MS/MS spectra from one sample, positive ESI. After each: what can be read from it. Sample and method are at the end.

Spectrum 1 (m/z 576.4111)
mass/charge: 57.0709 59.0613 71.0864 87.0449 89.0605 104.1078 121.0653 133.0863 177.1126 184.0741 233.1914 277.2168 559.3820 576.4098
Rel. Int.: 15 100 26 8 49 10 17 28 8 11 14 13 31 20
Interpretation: Composition C30H58NO9+; not identified further. (p = 1.00). Observed at 179 s.
Fragment ions: 57.0709 C4H9+ | 71.0864 C5H11+ | 87.0449 C4H7O2+ | 89.0605 C4H9O2+ | 121.0653 C8H9O+ | 133.0863 C6H13O3+ | 177.1126 C8H17O4+ | 233.1914 C16H25O+ | 277.2168 C18H29O2+ | 576.4098 precursor

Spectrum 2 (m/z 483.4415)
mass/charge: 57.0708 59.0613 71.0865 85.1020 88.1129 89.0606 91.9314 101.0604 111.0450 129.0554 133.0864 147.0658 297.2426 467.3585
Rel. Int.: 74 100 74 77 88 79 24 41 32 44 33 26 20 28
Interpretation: Ion C30H59O4+, likely [M+H]+ of C30H58O4; structure open. Likely class: Fatty Acyls. This scan alone may not settle the call. (p = 0.91). Observed at 178 s.
Fragment ions: 57.0708 C4H9+ | 71.0865 C5H11+ | 85.1020 C6H13+ | 101.0604 C5H9O2+ | 111.0450 C6H7O2+ | 129.0554 C6H9O3+ | 147.0658 C6H11O4+ | 297.2426 C18H33O3+
Candidates for C30H58O4 [M+H]+, with the chance of each: bis(10-methylundecyl) hexanedioate, CC(C)CCCCCCCCCOC(=O)CCCCC(=O)OCCCCCCCCCC(C)C (0.21) | didodecyl hexanedioate, CCCCCCCCCCCCOC(=O)CCCCC(=O)OCCCCCCCCCCCC (0.08) | bis(2-ethyldecyl) hexanedioate, CCCCCCCCC(CC)COC(=O)CCCCC(=O)OCC(CC)CCCCCCCC (0.04) | bis(2-butyloctyl) hexanedioate, CCCCCCC(CCCC)COC(=O)CCCCC(=O)OCC(CCCC)CCCCCC (0.04) | none of these (0.63)

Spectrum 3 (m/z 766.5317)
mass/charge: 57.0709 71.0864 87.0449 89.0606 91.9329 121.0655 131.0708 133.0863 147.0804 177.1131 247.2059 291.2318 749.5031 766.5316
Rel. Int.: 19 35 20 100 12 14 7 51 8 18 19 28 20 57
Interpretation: Tentatively CCCCCCCCCc1ccc(OCCOCCOCCOCCOCCOCCOCCOCCOCCOCCOCCOCCO)cc1 or a related isomer (C39H72O13, [M+NH4]+). Likely class: Phenol ethers. (p = 0.53). Observed at 176 s.
Fragment ions: 57.0709 C4H9+ | 71.0864 C5H11+ | 87.0449 C4H7O2+ | 89.0606 C4H9O2+ | 121.0655 C8H9O+ | 131.0708 C6H11O3+ | 133.0863 C6H13O3+ | 147.0804 C10H11O+ | 177.1131 C8H17O4+ | 247.2059 C17H27O+ | 291.2318 C19H31O2+ | 766.5316 precursor
Candidates for C39H72O13 [M+NH4]+, with the chance of each: CCCCCCCCCc1ccc(OCCOCCOCCOCCOCCOCCOCCOCCOCCOCCOCCOCCO)cc1 (0.34) | CCCCCCC(C)(C)c1ccc(OCCOCCOCCOCCOCCOCCOCCOCCOCCOCCOCCOCCO)cc1 (0.10) | CCC(C)CCC(CC)c1ccc(OCCOCCOCCOCCOCCOCCOCCOCCOCCOCCOCCOCCO)cc1 (0.06) | CCCCC(CCCC)c1ccc(OCCOCCOCCOCCOCCOCCOCCOCCOCCOCCOCCOCCO)cc1 (0.03) | none of these (0.47)

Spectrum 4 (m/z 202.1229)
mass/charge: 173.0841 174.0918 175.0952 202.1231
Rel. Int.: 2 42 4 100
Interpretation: [M+H]+ of C13H15NO; best candidate, uncertain: 6-ethoxy-2,4-dimethylquinoline, CCOc1ccc2nc(C)cc(C)c2c1. (p = 0.67). Observed at 180 s.
Fragment ions: 174.0918 C11H12NO+ loss of C2H4 | 202.1231 precursor
Candidates for C13H15NO [M+H]+, with the chance of each: 6-ethoxy-2,4-dimethylquinoline, CCOc1ccc2nc(C)cc(C)c2c1 (0.67) | none of these (0.33)

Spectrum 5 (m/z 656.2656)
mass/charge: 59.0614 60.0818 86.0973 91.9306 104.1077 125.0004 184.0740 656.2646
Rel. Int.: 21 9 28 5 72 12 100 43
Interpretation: Small ions: 104.1077 C5H14NO+, 86.0973 C5H12N+, 60.0818 C3H10N+, 59.0614 C2H7N2+. No confident formula. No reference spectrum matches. Observed at 179 s.

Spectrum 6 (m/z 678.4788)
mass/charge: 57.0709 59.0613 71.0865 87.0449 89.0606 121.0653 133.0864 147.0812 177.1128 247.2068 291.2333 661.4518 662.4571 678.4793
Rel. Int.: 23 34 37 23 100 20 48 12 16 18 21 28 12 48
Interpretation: Tentatively CC(C)CCCCCCc1ccc(OCCOCCOCCOCCOCCOCCOCCOCCOCCOCCO)cc1 or a related isomer (C35H64O11, [M+NH4]+). Likely class: Phenol ethers. (p = 0.52). Observed at 181 s.
Fragment ions: 57.0709 C4H9+ | 71.0865 C5H11+ | 87.0449 C4H7O2+ | 89.0606 C4H9O2+ | 121.0653 C8H9O+ | 133.0864 C6H13O3+ | 147.0812 C10H11O+ | 177.1128 C8H17O4+ | 247.2068 C17H27O+ | 291.2333 C19H31O2+ | 661.4518 C35H65O11+ loss of NH3 | 678.4793 precursor
Candidates for C35H64O11 [M+NH4]+, with the chance of each: CCCCCCCCCc1ccc(OCCOCCOCCOCCOCCOCCOCCOCCOCCOCCO)cc1 (0.29) | CCCCCCC(C)(C)c1ccc(OCCOCCOCCOCCOCCOCCOCCOCCOCCOCCO)cc1 (0.14) | CC(C)C(C)CC(C)(C)c1ccc(OCCOCCOCCOCCOCCOCCOCCOCCOCCOCCO)cc1 (0.06) | CC(C)CCCCCCc1ccc(OCCOCCOCCOCCOCCOCCOCCOCCOCCOCCO)cc1 (0.03) | none of these (0.48)

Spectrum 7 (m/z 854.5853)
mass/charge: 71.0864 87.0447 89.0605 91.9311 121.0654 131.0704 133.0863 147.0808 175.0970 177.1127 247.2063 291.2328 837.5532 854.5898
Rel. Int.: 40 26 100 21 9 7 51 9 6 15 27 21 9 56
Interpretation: Tentatively CCCCCCCCCc1ccc(OCCOCCOCCOCCOCCOCCOCCOCCOCCOCCOCCOCCOCCOCCO)cc1 or a related isomer (C43H80O15, [M+NH4]+). (p = 0.52). Observed at 173 s.
Fragment ions: 71.0864 C5H11+ | 87.0447 C4H7O2+ | 89.0605 C4H9O2+ | 121.0654 C8H9O+ | 131.0704 C6H11O3+ | 133.0863 C6H13O3+ | 147.0808 C10H11O+ | 175.0970 C8H15O4+ | 177.1127 C8H17O4+ | 247.2063 C17H27O+ | 291.2328 C19H31O2+ | 854.5898 precursor
Candidates for C43H80O15 [M+NH4]+, with the chance of each: CCCCCCCCCc1ccc(OCCOCCOCCOCCOCCOCCOCCOCCOCCOCCOCCOCCOCCOCCO)cc1 (0.33) | CCC(C)CCC(CC)c1ccc(OCCOCCOCCOCCOCCOCCOCCOCCOCCOCCOCCOCCOCCOCCO)cc1 (0.06) | CCCCCCC(C)(C)c1ccc(OCCOCCOCCOCCOCCOCCOCCOCCOCCOCCOCCOCCOCCOCCO)cc1 (0.04) | none of these (0.57)

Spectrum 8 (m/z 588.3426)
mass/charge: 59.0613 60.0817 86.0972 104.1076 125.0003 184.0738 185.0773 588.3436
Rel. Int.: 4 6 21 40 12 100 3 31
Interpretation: Small ions: 104.1076 C5H14NO+, 86.0972 C5H12N+, 60.0817 C3H10N+. No confident formula. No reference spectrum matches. Observed at 183 s.

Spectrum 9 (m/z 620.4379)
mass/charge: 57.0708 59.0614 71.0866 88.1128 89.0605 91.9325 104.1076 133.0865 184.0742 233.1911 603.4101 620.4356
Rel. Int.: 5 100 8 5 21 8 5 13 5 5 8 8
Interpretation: Composition C32H62NO10+; not identified further. Some main peaks are unassigned, so the spectrum may be mixed. Observed at 178 s.

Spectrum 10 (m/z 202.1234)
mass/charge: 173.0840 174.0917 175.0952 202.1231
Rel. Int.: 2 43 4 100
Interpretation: [M+H]+ of C13H15NO; best candidate, uncertain: 6-ethoxy-2,4-dimethylquinoline, CCOc1ccc2nc(C)cc(C)c2c1. (p = 0.67). Observed at 171 s.
Fragment ions: 174.0917 C11H12NO+ loss of C2H4 | 202.1231 precursor
Candidates for C13H15NO [M+H]+, with the chance of each: 6-ethoxy-2,4-dimethylquinoline, CCOc1ccc2nc(C)cc(C)c2c1 (0.67) | none of these (0.33)

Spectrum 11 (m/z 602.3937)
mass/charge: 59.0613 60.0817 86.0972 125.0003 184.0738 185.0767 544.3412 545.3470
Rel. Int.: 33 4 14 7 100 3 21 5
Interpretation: Small ions: 86.0972 C5H12N+, 59.0613 C2H7N2+. No confident formula. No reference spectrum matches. Observed at 181 s.

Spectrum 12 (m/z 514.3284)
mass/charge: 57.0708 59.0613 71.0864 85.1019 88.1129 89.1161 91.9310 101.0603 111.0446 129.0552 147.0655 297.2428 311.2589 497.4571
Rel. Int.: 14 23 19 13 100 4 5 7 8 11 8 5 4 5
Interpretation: Small ions: 88.1129 C5H14N+, 85.1019 C6H13+, 71.0864 C5H11+, 59.0613 C2H7N2+, 57.0708 C4H9+. No confident formula. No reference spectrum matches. Observed at 185 s.

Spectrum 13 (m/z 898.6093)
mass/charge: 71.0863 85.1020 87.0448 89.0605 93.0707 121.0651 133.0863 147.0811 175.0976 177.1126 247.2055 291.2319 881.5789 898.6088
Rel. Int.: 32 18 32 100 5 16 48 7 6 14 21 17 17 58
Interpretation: Tentatively CCCCCCCCCc1ccc(OCCOCCOCCOCCOCCOCCOCCOCCOCCOCCOCCOCCOCCOCCOCCO)cc1 or a related isomer (C45H84O16, [M+NH4]+). (p = 0.52). Observed at 183 s.
Fragment ions: 71.0863 C5H11+ | 85.1020 C6H13+ | 87.0448 C4H7O2+ | 89.0605 C4H9O2+ | 93.0707 C7H9+ | 121.0651 C8H9O+ | 133.0863 C6H13O3+ | 147.0811 C10H11O+ | 175.0976 C8H15O4+ | 177.1126 C8H17O4+ | 247.2055 C17H27O+ | 291.2319 C19H31O2+ | 898.6088 precursor
Candidates for C45H84O16 [M+NH4]+, with the chance of each: CCCCCCCCCc1ccc(OCCOCCOCCOCCOCCOCCOCCOCCOCCOCCOCCOCCOCCOCCOCCO)cc1 (0.39) | CCC(C)CCC(CC)c1ccc(OCCOCCOCCOCCOCCOCCOCCOCCOCCOCCOCCOCCOCCOCCOCCO)cc1 (0.04) | none of these (0.57)

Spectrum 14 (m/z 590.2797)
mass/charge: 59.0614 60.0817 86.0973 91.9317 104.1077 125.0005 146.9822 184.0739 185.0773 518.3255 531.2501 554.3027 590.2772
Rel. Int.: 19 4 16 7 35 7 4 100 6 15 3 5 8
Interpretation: Small ions: 104.1077 C5H14NO+, 86.0973 C5H12N+, 59.0614 C2H7N2+. No confident formula. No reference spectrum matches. Observed at 175 s.

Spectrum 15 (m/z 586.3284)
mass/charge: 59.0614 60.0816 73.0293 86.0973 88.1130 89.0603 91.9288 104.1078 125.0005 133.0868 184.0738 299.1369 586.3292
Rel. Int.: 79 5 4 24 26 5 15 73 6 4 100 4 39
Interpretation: Small ions: 104.1078 C5H14NO+, 88.1130 C5H14N+, 86.0973 C5H12N+, 59.0614 C2H7N2+. No confident formula. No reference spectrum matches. Observed at 173 s.

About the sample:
Mass spectrometer: Q-Exactive
Preparation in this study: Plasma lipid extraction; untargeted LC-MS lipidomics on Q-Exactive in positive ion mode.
Sample: run type: pooled QC
Study: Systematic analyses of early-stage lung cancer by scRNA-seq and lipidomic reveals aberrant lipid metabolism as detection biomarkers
